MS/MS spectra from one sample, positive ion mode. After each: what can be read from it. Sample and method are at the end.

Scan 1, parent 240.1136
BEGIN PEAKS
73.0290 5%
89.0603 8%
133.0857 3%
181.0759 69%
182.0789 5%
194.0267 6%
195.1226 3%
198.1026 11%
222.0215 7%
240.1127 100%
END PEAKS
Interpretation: Precursor loses C2H2O to 198.1026. Tentative formulas, best first: C14H14N3O+ (46% of fragment height). If right, neutral C14H13N3O, [M+H]+. If C14H14N3O+: fragment formulas: 198.1026 C12H12N3+, 181.0759 C12H9N2+. Retention time: 5.3 min.

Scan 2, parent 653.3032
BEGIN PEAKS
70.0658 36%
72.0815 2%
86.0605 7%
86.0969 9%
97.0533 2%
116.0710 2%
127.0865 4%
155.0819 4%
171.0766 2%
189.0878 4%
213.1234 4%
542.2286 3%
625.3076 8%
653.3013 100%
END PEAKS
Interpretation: Precursor loses CO to 625.3076. Fragments with one fitting formula: 116.0710 C5H10NO2+, 86.0969 C5H12N+, 86.0605 C4H8NO+, 72.0815 C4H10N+, 70.0658 C4H8N+. Retention time: 5.3 min.

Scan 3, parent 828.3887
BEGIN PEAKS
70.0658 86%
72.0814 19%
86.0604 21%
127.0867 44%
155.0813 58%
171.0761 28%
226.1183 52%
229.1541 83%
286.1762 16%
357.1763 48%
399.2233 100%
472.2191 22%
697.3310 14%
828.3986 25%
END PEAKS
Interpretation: Fragments with one fitting formula: 171.0761 C7H11N2O3+, 127.0867 C6H11N2O+, 86.0604 C4H8NO+, 72.0814 C4H10N+, 70.0658 C4H8N+. Retention time: 5.3 min.

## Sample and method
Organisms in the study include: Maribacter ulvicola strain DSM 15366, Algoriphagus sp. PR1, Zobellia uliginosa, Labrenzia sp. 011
Preparation in this study: Cultures in marine broth; SPE extraction eluted with 20, 50 and 100% methanol; analysed by high-resolution ESI LC-MS/MS.
Extract: SPE with methanol steps (20, 50, 100%)
Medium: marine broth
Title: SPE extracts of four marine bacteria cultured in marine broth
